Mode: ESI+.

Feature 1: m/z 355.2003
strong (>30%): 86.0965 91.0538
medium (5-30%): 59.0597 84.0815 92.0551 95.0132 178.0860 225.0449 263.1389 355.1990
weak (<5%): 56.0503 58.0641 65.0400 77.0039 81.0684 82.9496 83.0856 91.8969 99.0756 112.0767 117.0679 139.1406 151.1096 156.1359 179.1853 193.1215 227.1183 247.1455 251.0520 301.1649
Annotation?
Composition C21H27N2O3+; not identified further. This scan alone may not settle the call. Confidence 0.93. Retention time: 23.7 min.

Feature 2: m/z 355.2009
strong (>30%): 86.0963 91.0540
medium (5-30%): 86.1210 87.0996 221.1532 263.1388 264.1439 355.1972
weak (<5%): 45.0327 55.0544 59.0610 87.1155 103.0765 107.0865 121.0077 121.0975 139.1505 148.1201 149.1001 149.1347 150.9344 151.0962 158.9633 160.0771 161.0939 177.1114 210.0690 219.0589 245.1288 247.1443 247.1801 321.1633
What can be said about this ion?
Composition C21H27N2O3+; not identified further. This scan alone may not settle the call. Confidence 0.93. Retention time: 23.7 min.

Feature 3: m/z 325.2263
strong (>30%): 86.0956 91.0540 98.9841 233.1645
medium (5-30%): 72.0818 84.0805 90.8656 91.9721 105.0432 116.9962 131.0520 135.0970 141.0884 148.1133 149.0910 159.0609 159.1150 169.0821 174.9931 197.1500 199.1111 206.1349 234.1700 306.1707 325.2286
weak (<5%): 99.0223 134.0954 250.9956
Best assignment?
Likely Denatonium, CC[N+](CC)(CC(=O)Nc1c(C)cccc1C)Cc1ccccc1 (C21H29N2O, [M]+). Confidence 0.86. Retention time: 23.7 min.
Ranked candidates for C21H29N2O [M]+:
  Denatonium, CC[N+](CC)(CC(=O)Nc1c(C)cccc1C)Cc1ccccc1 0.86
  something else 0.14

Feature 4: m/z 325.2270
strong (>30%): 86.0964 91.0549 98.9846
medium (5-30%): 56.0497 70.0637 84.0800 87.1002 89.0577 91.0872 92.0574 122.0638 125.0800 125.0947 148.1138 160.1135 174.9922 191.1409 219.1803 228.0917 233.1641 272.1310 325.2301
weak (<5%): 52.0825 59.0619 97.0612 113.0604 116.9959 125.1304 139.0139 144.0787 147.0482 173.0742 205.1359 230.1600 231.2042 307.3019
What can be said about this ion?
Composition C21H29N2O+; not identified further. This scan alone may not settle the call. Confidence 0.98. Retention time: 23.7 min.

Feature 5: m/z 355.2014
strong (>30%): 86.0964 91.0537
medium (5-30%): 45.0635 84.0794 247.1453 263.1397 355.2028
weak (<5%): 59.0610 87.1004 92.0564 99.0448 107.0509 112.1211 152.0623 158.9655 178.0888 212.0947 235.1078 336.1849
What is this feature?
Tentative composition C21H27N2O3+. This scan alone may not settle the call. Confidence 0.90. Retention time: 23.7 min.

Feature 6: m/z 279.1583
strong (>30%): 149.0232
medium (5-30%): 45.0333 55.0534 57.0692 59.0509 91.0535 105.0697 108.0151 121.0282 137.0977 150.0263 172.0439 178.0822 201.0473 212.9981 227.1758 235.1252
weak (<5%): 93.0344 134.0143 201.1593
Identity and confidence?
Ion C16H23O4+, likely [M+H]+ of C16H22O4; structure open. Likely class: Benzene and substituted derivatives. Confidence 0.88. Retention time: 23.7 min.
Ranked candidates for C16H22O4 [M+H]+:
  Diisobutyl phthalate, CC(C)COC(=O)c1ccccc1C(=O)OCC(C)C 0.13
  Dibutyl phthalate, CCCCOC(=O)c1ccccc1C(=O)OCCCC 0.05
  Octyl hydrogen phthalate, CCCCCCCCOC(=O)c1ccccc1C(=O)O 0.05
  something else 0.77

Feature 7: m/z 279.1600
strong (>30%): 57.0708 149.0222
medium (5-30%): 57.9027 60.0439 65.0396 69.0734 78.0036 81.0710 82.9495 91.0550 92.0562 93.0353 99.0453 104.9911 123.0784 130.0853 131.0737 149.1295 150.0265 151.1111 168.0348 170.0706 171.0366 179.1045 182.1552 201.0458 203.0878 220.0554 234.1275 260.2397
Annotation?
Low-mass fragments fit 170.0706 C10H8N3+, 60.0439 C2H6NO+. Retention time: 23.8 min.

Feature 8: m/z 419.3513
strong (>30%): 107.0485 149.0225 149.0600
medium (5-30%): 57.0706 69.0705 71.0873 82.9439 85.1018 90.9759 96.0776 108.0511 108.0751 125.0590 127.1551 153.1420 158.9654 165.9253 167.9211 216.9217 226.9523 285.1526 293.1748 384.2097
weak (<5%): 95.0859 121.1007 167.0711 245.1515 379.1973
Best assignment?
Tentative composition C27H47O3+. This scan alone may not settle the call. Confidence 0.88. Retention time: 23.8 min.
Ranked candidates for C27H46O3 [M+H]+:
  3-(4-octadecoxyphenyl)propanoic acid, CCCCCCCCCCCCCCCCCCOc1ccc(CCC(=O)O)cc1 0.15
  octadecyl 3-(4-hydroxyphenyl)propanoate, CCCCCCCCCCCCCCCCCCOC(=O)CCc1ccc(O)cc1 0.06
  21-(4-hydroxyphenyl)henicosanoic acid, O=C(O)CCCCCCCCCCCCCCCCCCCCc1ccc(O)cc1 0.05
  ethyl 2-(3-pentadecylphenoxy)butanoate, CCCCCCCCCCCCCCCc1cccc(OC(CC)C(=O)OCC)c1 0.04
  3-(4-hydroxyphenyl)propyl octadecanoate, CCCCCCCCCCCCCCCCCC(=O)OCCCc1ccc(O)cc1 0.03
  something else 0.67

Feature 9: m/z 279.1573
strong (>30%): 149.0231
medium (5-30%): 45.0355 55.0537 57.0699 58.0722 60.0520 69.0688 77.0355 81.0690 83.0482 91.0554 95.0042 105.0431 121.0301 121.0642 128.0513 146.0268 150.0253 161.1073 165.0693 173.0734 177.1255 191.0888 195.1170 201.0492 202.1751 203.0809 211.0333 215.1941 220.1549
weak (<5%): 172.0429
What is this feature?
Ion C16H23O4+, likely [M+H]+ of C16H22O4; structure open. Likely class: Benzene and substituted derivatives. Confidence 0.86. Retention time: 23.8 min.
Ranked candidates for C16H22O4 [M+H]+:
  Dibutyl phthalate, CCCCOC(=O)c1ccccc1C(=O)OCCCC 0.35
  O=C1CCC2(CC1)OOC1(O2)C2CC3CC(C2)CC1C3 0.12
  Diisobutyl phthalate, CC(C)COC(=O)c1ccccc1C(=O)OCC(C)C 0.09
  something else 0.44

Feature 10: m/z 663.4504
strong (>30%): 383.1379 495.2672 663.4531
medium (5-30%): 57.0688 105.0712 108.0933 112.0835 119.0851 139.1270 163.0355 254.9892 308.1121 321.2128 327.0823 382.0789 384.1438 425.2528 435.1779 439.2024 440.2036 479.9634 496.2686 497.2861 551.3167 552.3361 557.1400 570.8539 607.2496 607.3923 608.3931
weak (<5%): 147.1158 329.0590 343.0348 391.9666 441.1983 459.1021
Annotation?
[M+H]+ of C42H63O4P; a weak lead is Tris(2,4-di-tert-butylphenyl)phosphate, CC(C)(C)c1ccc(OP(=O)(Oc2ccc(C(C)(C)C)cc2C(C)(C)C)Oc2ccc(C(C)(C)C)cc2C(C)(C)C)c(C(C)(C)C)c1 or something close to it. Confidence 0.58. Retention time: 23.8 min.

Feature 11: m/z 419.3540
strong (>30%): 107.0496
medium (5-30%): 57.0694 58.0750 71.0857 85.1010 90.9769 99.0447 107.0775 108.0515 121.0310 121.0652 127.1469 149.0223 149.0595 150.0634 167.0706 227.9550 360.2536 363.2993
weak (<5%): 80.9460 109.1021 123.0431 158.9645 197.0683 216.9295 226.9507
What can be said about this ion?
Low-mass fragments fit 167.0706 C9H11O3+, 121.0652 C8H9O+, 107.0496 C7H7O+, 71.0857 C5H11+, 57.0694 C4H9+. Ranked ion formulas (unconfirmed): C24H51O3S+ 0.16. Retention time: 23.8 min.

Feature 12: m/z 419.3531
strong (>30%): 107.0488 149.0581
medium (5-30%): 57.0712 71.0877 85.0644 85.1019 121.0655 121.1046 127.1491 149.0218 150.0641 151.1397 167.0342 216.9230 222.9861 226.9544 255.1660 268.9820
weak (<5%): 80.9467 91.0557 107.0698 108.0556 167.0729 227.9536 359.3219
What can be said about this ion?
Ion C27H47O3+, likely [M+H]+ of C27H46O3; structure open. This scan alone may not settle the call. Confidence 0.89. Retention time: 23.8 min.
Ranked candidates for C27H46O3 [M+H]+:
  octadecyl 3-(4-hydroxyphenyl)propanoate, CCCCCCCCCCCCCCCCCCOC(=O)CCc1ccc(O)cc1 0.26
  something else 0.74

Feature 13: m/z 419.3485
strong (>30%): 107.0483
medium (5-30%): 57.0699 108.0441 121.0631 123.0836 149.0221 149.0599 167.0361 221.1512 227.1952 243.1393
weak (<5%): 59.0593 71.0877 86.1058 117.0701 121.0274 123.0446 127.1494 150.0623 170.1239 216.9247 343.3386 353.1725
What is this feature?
Ion C27H47O3+, likely [M+H]+ of C27H46O3; structure open. This scan alone may not settle the call. Confidence 0.87. Retention time: 23.9 min.
Ranked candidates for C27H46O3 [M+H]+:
  octadecyl 3-(4-hydroxyphenyl)propanoate, CCCCCCCCCCCCCCCCCCOC(=O)CCc1ccc(O)cc1 0.26
  something else 0.74

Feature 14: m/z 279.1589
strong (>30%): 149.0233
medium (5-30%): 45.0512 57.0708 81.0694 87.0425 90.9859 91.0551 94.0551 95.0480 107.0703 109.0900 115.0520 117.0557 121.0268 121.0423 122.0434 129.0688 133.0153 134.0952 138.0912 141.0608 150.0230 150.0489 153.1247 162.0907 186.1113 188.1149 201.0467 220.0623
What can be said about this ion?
[M+H]+ of C16H22O4; a weak lead is Diisobutyl phthalate, CC(C)COC(=O)c1ccccc1C(=O)OCC(C)C or something close to it. Confidence 0.56. Retention time: 23.9 min.
Ranked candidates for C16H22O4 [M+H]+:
  Dibutyl phthalate, CCCCOC(=O)c1ccccc1C(=O)OCCCC 0.26
  Diisobutyl phthalate, CC(C)COC(=O)c1ccccc1C(=O)OCC(C)C 0.12
  CCOC(=O)c1ccccc1C(=O)OC(CC)C(C)C 0.04
  Octyl hydrogen phthalate, CCCCCCCCOC(=O)c1ccccc1C(=O)O 0.04
  something else 0.54

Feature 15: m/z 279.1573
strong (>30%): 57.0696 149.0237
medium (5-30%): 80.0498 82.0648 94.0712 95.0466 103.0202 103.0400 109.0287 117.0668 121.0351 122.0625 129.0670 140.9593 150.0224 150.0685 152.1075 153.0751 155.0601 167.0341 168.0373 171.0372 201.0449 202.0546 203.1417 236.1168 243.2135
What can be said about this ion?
Ion C16H23O4+, likely [M+H]+ of C16H22O4; structure open. Confidence 0.78. Retention time: 23.9 min.
Ranked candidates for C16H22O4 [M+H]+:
  Diisobutyl phthalate, CC(C)COC(=O)c1ccccc1C(=O)OCC(C)C 0.10
  2-Methyl butyl propyl phthalate, CCCOC(=O)c1ccccc1C(=O)OCC(C)CC 0.04
  something else 0.86

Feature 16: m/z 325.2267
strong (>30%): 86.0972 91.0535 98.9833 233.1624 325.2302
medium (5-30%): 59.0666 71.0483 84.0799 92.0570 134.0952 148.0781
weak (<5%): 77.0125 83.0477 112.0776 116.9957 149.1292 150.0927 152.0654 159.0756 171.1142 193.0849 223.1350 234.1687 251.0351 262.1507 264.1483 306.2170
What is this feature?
Composition C21H29N2O+; not identified further. This scan alone may not settle the call. Confidence 0.98. Retention time: 23.9 min.

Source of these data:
Sample origin: Nepenthes x ventrata
Mass spectrometer: Bruker Daltonics maXis series
Preparation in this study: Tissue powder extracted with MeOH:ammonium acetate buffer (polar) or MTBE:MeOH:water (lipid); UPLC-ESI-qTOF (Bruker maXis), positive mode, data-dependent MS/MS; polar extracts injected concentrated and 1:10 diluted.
Sample metadata: material: leaf blade; method: diluted 1:10 injection, positive mode; extract: non-polar (MTBE); treatment: fed Drosophila melanogaster; time: 72 h
Title: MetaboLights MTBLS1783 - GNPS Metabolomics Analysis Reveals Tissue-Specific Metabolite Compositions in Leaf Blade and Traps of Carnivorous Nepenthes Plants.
